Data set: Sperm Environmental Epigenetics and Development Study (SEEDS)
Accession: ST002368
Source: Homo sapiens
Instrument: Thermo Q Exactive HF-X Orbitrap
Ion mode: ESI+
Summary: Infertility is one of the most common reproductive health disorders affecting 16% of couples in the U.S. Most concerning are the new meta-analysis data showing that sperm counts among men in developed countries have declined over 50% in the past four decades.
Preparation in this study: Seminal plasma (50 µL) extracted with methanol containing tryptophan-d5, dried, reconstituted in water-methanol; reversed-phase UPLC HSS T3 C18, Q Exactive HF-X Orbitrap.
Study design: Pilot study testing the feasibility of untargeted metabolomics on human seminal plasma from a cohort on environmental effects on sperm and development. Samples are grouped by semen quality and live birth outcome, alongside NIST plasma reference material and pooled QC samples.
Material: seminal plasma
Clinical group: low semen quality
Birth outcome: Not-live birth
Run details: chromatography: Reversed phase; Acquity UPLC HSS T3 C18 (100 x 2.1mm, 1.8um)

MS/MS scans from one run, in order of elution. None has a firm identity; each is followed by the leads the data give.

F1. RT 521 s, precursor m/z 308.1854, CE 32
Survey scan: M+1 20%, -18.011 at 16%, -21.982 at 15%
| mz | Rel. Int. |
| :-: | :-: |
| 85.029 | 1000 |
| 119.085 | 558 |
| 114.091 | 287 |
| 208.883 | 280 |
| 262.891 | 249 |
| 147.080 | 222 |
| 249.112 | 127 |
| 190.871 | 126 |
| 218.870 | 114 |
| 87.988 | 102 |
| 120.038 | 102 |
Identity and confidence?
Candidate ion formulas, none certain: C17H26NO4+, score 0.83. Under C17H26NO4+: fragments: 249.112 C14H17O4+, 147.080 C10H11O+, 119.085 C9H11+, 114.091 C6H12NO+, 85.029 C4H5O2+. Neutral losses: C3H9N to 249.112.

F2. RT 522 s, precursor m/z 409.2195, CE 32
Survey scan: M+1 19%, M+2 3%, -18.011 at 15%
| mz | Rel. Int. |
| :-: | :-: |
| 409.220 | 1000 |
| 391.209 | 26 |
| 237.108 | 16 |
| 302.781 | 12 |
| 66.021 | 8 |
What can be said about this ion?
Best ion formula, uncertain: C20H34NaO7+. This scan alone may not settle the call.

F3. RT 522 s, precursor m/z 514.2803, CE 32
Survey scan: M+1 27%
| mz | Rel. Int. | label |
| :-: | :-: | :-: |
| 514.281 | 1000 | C29H40NO7+ precursor |
| 496.268 | 76 | C29H38NO6+ loss of H2O |
| 272.128 | 55 | C16H18NO3+ |
| 234.077 | 47 | C12H12NO4+ |
| 468.273 | 43 | C28H38NO5+ loss of CH2O2 |
| 110.072 | 32 |  |
| 398.200 | 30 |  |
| 188.070 | 27 | C11H10NO2+ |
| 107.049 | 24 | C7H7O+ |
| 81.070 | 21 | C6H9+ |
| 165.055 | 21 | C9H9O3+ |
| 136.075 | 19 | C8H10NO+ |
| 123.044 | 18 | C7H7O2+ |
| 72.081 | 17 | C4H10N+ |
Annotation?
Best ion formula, uncertain: C29H40NO7+.

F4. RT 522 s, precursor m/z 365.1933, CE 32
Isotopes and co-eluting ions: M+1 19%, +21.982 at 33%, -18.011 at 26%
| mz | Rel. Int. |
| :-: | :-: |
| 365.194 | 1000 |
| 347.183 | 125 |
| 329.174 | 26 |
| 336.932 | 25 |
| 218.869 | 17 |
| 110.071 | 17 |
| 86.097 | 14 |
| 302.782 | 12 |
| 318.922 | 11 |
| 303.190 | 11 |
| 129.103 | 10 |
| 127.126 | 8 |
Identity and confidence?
Candidate ion formulas, none certain: C16H25N6O4+, score 0.69. If right, neutral C16H24N6O4, [M+H]+. Under C16H25N6O4+: fragments: 347.183 C16H23N6O3+, 110.071 C5H8N3+, 86.097 C5H12N+. Neutral losses: H2O to 347.183.

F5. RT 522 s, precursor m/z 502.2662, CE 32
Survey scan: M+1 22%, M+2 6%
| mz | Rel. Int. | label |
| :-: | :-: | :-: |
| 152.057 | 1000 | C5H6N5O+ |
| 484.257 | 305 | C25H34N5O5+ loss of H2O |
| 502.268 | 117 | C25H36N5O6+ precursor |
| 466.246 | 60 | C25H32N5O4+ loss of 2 H2O |
Identity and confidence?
Best ion formula, uncertain: C25H36N5O6+.
Ranked candidates for C25H35N5O6 [M+H]+: O=C(CCCC=CCC1C(=O)CC(O)C1C=CC(O)CCCCCO)Nc1nc2[nH]cnc2c(=O)[nH]1 (in silico), p=0.12 | something else, p=0.88

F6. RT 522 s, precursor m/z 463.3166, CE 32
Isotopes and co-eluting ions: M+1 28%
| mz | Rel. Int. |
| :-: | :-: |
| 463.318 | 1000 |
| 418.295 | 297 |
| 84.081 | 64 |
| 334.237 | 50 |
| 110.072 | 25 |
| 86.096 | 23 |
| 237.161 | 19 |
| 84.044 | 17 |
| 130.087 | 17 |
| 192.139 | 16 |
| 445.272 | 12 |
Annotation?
Candidate ion formulas, none certain: C26H43N2O5+, score 0.72. Under C26H43N2O5+: fragments: 418.295 C25H40NO4+, 334.237 C20H32NO3+, 192.139 C12H18NO+, 130.087 C6H12NO2+, 86.096 C5H12N+, 84.081 C5H10N+, 84.044 C4H6NO+. Neutral losses: CH3NO to 418.295.

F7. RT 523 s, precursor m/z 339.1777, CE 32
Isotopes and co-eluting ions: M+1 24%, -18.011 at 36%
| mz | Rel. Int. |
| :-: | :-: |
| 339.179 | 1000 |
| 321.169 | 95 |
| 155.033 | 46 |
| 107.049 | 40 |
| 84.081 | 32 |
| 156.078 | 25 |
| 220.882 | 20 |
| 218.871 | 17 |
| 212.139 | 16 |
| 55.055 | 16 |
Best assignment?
Low-mass fragments fit 107.049 C7H7O+, 84.081 C5H10N+, 55.055 C4H7+. Possible markers: 84.081 (lysine or pipecolate immonium).

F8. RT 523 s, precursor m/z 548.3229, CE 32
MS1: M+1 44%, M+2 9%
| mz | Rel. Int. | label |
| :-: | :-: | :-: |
| 548.324 | 1000 | C30H46NO8+ precursor |
| 516.297 | 333 | C29H42NO7+ loss of CH4O |
| 110.072 | 211 |  |
| 400.208 | 124 | C20H32O8+• |
| 70.065 | 107 | C4H8N+ |
| 394.263 | 89 |  |
| 81.070 | 85 | C6H9+ |
| 498.295 | 83 |  |
| 84.081 | 78 | C5H10N+ |
| 182.081 | 64 | C9H12NO3+ |
| 84.044 | 62 | C4H6NO+ |
| 165.056 | 62 |  |
| 123.044 | 50 | C7H7O2+ |
| 129.103 | 50 |  |
Which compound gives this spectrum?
Best ion formula, uncertain: C30H46NO8+. This scan alone may not settle the call.

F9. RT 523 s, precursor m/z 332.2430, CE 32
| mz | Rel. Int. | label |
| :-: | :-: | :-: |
| 85.028 | 1000 | C4H5O2+ |
| 107.049 | 568 | C7H7O+ |
| 153.127 | 252 | C10H17O+ |
| 315.196 | 198 |  |
| 135.117 | 172 | C10H15+ |
| 255.156 | 168 |  |
| 120.080 | 166 | C8H10N+ |
| 314.185 | 135 |  |
| 297.182 | 128 |  |
| 206.153 | 124 |  |
| 310.150 | 119 |  |
| 81.070 | 107 | C6H9+ |
| 107.086 | 106 | C8H11+ |
| 146.095 | 102 |  |
What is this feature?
Best ion formula, uncertain: C17H34NO5+. The spectrum may be mixed.

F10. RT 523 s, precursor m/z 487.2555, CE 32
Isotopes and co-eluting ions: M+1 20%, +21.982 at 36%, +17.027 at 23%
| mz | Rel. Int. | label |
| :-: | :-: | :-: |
| 137.046 | 1000 | C5H5N4O+ |
| 315.197 | 338 | C20H27O3+ |
| 469.251 | 288 |  |
| 333.204 | 203 | C18H27N3O3+• |
| 451.235 | 168 | C25H31N4O4+ loss of 2 H2O |
| 84.081 | 136 | C5H10N+ |
| 110.072 | 133 | C5H8N3+ |
| 72.081 | 107 | C4H10N+ |
| 297.184 | 93 |  |
| 84.045 | 92 | C4H6NO+ |
| 86.097 | 89 | C5H12N+ |
| 201.126 | 72 |  |
| 186.125 | 67 |  |
| 387.127 | 66 |  |
Identity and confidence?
C25H35N4O6+; most likely C25H34N4O6 as [M+H]+. No structure assigned. This scan alone may not settle the call.

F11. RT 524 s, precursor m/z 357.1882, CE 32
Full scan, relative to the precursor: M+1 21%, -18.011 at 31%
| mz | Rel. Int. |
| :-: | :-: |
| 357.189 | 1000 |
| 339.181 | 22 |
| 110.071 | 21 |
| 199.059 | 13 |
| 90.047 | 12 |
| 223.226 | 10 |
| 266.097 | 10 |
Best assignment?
Best ion formula, uncertain: C16H30NaO7+. Another ion of the same compound would help confirm this.

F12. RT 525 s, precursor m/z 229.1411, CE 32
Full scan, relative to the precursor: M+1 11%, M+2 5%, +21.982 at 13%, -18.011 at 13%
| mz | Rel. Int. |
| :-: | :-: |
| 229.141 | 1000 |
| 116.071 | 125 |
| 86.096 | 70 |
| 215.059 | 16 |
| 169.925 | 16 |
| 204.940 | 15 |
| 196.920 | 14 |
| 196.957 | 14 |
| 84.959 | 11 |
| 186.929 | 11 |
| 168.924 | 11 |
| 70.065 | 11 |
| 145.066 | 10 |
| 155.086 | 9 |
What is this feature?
Likely inorganic or metal-containing ion. This scan alone may not settle the call.

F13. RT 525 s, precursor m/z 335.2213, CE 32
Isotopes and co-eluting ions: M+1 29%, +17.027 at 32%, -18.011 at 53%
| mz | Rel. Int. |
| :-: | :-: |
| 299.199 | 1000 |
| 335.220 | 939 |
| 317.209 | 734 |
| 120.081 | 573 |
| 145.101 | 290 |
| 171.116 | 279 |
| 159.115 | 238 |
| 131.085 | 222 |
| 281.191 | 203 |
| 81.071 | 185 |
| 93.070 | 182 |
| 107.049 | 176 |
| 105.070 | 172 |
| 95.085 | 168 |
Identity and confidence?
Neutral losses: 2 H2O to 299.199. Low-mass fragments fit 145.101 C11H13+, 120.081 C8H10N+, 107.049 C7H7O+, 105.070 C8H9+, 95.085 C7H11+, 93.070 C7H9+, 81.071 C6H9+. Possible markers: 120.081 (phenylalanine immonium).

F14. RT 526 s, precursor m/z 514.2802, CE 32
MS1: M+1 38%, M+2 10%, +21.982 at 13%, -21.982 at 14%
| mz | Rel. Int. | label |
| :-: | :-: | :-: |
| 514.281 | 1000 | C29H40NO7+ precursor |
| 234.076 | 101 | C12H12NO4+ |
| 496.269 | 84 | C29H38NO6+ loss of H2O |
| 110.071 | 49 |  |
| 188.071 | 47 | C11H10NO2+ |
| 72.081 | 45 | C4H10N+ |
| 272.128 | 42 | C16H18NO3+ |
| 468.275 | 35 | C28H38NO5+ loss of CH2O2 |
| 81.070 | 30 | C6H9+ |
| 107.050 | 25 | C7H7O+ |
| 160.076 | 24 | C10H10NO+ |
| 136.076 | 22 | C8H10NO+ |
| 123.044 | 21 | C7H7O2+ |
| 86.097 | 21 | C5H12N+ |
Which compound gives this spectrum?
Best ion formula, uncertain: C29H40NO7+.

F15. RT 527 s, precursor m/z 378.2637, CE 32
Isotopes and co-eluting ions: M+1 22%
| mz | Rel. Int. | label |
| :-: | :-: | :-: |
| 378.265 | 1000 | C22H36NO4+ precursor |
| 203.103 | 27 |  |
| 360.251 | 25 |  |
| 231.099 | 22 |  |
| 164.108 | 19 | C10H14NO+ |
| 81.070 | 16 | C6H9+ |
| 190.123 | 15 | C12H16NO+ |
| 110.073 | 12 |  |
| 130.049 | 12 |  |
| 86.096 | 11 | C5H12N+ |
| 176.107 | 11 | C11H14NO+ |
| 95.085 | 10 | C7H11+ |
| 93.071 | 10 | C7H9+ |
| 120.080 | 10 | C8H10N+ |
Annotation?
Best ion formula, uncertain: C22H36NO4+.

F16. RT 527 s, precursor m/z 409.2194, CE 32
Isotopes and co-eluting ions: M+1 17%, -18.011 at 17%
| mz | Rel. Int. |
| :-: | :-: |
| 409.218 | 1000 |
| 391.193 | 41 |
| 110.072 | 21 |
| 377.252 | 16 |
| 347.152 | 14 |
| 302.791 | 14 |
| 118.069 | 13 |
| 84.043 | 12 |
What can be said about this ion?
Best ion formula, uncertain: C20H34NaO7+. This scan alone may not settle the call.

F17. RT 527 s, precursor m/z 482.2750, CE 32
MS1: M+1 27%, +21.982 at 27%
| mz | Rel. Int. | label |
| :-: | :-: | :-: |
| 482.277 | 1000 | C25H40NO8+ precursor |
| 110.071 | 83 |  |
| 93.070 | 72 | C7H9+ |
| 86.096 | 58 | C5H12N+ |
| 84.081 | 52 | C5H10N+ |
| 354.192 | 49 | C18H28NO6+ |
| 464.260 | 46 |  |
| 111.081 | 43 | C7H11O+ |
| 84.044 | 42 | C4H6NO+ |
| 83.085 | 40 | C6H11+ |
| 417.227 | 37 | C24H33O6+ loss of CH7NO2 |
| 129.102 | 33 |  |
| 201.124 | 30 |  |
| 67.054 | 30 | C5H7+ |
Which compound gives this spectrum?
Best ion formula, uncertain: C25H40NO8+. This scan alone may not settle the call.

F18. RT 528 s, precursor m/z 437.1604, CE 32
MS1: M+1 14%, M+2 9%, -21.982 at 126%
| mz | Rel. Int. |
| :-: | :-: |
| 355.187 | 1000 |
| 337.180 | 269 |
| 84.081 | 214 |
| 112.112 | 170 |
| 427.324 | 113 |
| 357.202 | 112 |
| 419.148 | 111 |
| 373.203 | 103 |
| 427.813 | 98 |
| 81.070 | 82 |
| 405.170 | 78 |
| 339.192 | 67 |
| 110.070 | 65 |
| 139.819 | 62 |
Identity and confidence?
Low-mass fragments fit 112.112 C7H14N+, 84.081 C5H10N+, 81.070 C6H9+. Possible markers: 84.081 (lysine or pipecolate immonium).

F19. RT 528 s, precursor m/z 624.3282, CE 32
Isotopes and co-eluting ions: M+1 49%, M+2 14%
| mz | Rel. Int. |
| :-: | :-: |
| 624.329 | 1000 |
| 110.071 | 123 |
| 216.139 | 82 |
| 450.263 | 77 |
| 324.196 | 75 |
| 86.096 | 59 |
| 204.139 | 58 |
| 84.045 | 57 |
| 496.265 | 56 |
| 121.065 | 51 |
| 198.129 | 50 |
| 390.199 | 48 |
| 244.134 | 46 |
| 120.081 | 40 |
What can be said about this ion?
Candidate ion formulas, none certain: C34H46N3O8+, score 0.65. Under C34H46N3O8+: assigned ions: 496.265 C24H38N3O8+, 450.263 C28H36NO4+, 324.196 C21H26NO2+, 244.134 C15H18NO2+, 216.139 C14H18NO+, 204.139 C13H18NO+, 198.129 C14H16N+, 121.065 C8H9O+, 120.081 C8H10N+, 110.071 C5H8N3+, 86.096 C5H12N+, 84.045 C4H6NO+.

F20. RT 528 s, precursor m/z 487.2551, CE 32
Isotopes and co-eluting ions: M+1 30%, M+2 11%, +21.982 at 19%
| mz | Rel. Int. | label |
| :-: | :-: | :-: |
| 137.046 | 1000 | C5H5N4O+ |
| 315.196 | 478 | C20H27O3+ |
| 487.254 | 400 | C25H35N4O6+ precursor |
| 333.205 | 319 | C20H29O4+ |
| 469.246 | 273 | C25H33N4O5+ loss of H2O |
| 297.185 | 142 | C20H25O2+ |
| 120.081 | 140 | C8H10N+ |
| 185.098 | 80 |  |
| 86.097 | 71 | C5H12N+ |
| 110.072 | 67 | C5H8N3+ |
| 201.128 | 67 | C14H17O+ |
| 231.139 | 66 |  |
| 84.081 | 61 | C5H10N+ |
| 81.070 | 56 | C6H9+ |
Which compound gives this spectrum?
C25H35N4O6+; most likely C25H34N4O6 as [M+H]+. No structure assigned. This scan alone may not settle the call.

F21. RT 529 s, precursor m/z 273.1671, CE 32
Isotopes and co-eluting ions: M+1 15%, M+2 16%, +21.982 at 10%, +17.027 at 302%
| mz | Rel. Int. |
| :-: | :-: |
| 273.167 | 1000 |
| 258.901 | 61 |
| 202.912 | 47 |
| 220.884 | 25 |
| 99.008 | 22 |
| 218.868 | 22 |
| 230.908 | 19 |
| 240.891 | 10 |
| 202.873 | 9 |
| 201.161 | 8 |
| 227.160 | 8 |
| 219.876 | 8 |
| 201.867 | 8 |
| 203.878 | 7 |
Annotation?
Likely inorganic or metal-containing ion.

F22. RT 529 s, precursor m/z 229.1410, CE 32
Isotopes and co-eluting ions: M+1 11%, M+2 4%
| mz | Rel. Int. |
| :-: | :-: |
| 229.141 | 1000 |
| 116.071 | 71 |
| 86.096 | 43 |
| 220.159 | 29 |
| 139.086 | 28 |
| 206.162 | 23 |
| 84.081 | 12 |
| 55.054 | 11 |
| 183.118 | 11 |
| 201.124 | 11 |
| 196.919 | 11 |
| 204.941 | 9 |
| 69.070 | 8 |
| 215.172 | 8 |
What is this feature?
Likely inorganic or metal-containing ion. This scan alone may not settle the call.

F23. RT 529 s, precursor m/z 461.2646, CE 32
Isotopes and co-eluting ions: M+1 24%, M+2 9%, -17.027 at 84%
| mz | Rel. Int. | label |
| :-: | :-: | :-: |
| 461.267 | 1000 | C25H37N2O6+ precursor |
| 204.138 | 63 | C13H18NO+ |
| 332.222 | 53 | C20H30NO3+ |
| 297.184 | 46 | C20H25O2+ |
| 416.276 | 45 |  |
| 444.243 | 39 |  |
| 130.050 | 35 | C5H8NO3+ |
| 315.199 | 35 | C23H25N+• |
| 131.086 | 34 | C10H11+ |
| 443.204 | 31 |  |
| 334.186 | 29 |  |
| 81.070 | 27 | C6H9+ |
| 129.070 | 25 | C10H9+ |
| 143.085 | 25 | C11H11+ |
Identity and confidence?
C25H37N2O6+; most likely C25H36N2O6 as [M+H]+. No structure assigned.
Ranked candidates for C25H36N2O6 [M+H]+: Platencin A5, C=C1CC23C=CC(=O)C(C)(CCCC(C)C(=O)NC(CCC(N)=O)C(=O)O)C2CC1CC3O, p=0.19 | NC(=O)CCC(NC(=O)CCCC=CCC1C=CC(=O)C1=CC=CCCCCCO)C(=O)O (in silico), p=0.03 | something else, p=0.78

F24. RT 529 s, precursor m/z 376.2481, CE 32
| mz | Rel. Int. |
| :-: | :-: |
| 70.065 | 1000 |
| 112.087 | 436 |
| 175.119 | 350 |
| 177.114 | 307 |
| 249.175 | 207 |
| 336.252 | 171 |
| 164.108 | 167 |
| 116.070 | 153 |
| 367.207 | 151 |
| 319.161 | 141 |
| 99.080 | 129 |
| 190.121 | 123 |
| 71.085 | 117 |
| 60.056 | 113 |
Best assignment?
Best ion formula, uncertain: C22H34NO4+. This scan alone may not settle the call. The spectrum may be mixed.

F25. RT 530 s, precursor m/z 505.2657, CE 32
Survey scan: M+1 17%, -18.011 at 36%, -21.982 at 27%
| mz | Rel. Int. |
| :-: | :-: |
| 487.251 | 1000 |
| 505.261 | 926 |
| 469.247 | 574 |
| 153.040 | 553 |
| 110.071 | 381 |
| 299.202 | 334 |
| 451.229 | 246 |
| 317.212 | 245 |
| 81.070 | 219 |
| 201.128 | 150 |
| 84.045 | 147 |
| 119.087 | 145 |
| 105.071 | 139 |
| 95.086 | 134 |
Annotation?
Low-mass fragments fit 110.071 C5H8N3+, 95.086 C7H11+, 84.045 C4H6NO+, 81.070 C6H9+. Possible markers: 110.071 (histidine immonium).

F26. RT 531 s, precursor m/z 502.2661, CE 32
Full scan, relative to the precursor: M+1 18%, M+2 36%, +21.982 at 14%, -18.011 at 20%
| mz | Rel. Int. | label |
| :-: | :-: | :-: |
| 152.057 | 1000 | C5H6N5O+ |
| 484.255 | 145 | C25H34N5O5+ loss of H2O |
| 502.272 | 145 | C25H36N5O6+ precursor |
| 466.240 | 43 |  |
What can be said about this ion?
Best ion formula, uncertain: C25H36N5O6+.
Ranked candidates for C25H35N5O6 [M+H]+: O=C(CCCC=CCC1C(=O)CC(O)C1C=CC(O)CCCCCO)Nc1nc2[nH]cnc2c(=O)[nH]1 (in silico), p=0.12 | something else, p=0.88

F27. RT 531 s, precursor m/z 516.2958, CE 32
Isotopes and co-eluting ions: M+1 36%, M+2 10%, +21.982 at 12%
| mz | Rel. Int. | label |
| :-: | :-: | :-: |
| 516.296 | 1000 | C29H42NO7+ precursor |
| 470.290 | 80 | C28H40NO5+ loss of CH2O2 |
| 498.286 | 50 | C29H40NO6+ loss of H2O |
| 452.277 | 38 | C25H40O7+• |
| 72.081 | 29 | C4H10N+ |
| 110.071 | 28 |  |
| 166.073 | 23 |  |
| 400.215 | 22 |  |
| 340.194 | 20 |  |
| 121.065 | 19 | C8H9O+ |
| 236.165 | 16 | C14H22NO2+ |
| 84.080 | 15 | C5H10N+ |
| 324.198 | 15 |  |
| 81.070 | 13 | C6H9+ |
Best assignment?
Composition C29H42NO7+; not identified further. This scan alone may not settle the call.

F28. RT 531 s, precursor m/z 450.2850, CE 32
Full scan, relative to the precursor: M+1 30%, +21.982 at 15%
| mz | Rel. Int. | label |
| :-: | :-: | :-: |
| 450.286 | 1000 | C25H40NO6+ precursor |
| 334.201 | 123 | C19H28NO4+ |
| 404.284 | 81 |  |
| 432.276 | 76 | C25H38NO5+ loss of H2O |
| 208.134 | 39 | C12H18NO2+ |
| 81.070 | 38 | C6H9+ |
| 386.273 | 36 |  |
| 288.199 | 35 |  |
| 162.128 | 35 | C11H16N+ |
| 276.197 | 32 |  |
| 50.028 | 28 |  |
| 207.127 | 24 |  |
| 99.080 | 23 | C6H11O+ |
| 107.073 | 22 | C7H9N+• |
What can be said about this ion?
Best ion formula, uncertain: C25H40NO6+.

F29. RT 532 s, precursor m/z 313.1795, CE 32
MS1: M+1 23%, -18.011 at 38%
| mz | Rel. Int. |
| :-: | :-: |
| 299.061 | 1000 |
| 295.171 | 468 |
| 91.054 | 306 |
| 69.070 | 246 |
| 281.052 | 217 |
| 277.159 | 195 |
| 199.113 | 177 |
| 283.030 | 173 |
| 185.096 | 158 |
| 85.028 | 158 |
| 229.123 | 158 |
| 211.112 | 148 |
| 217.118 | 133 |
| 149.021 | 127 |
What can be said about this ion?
Neutral losses: 2 H2O to 277.159. Low-mass fragments fit 91.054 C7H7+, 85.028 C4H5O2+, 69.070 C5H9+. Possible markers: 91.054 (benzyl or tropylium).
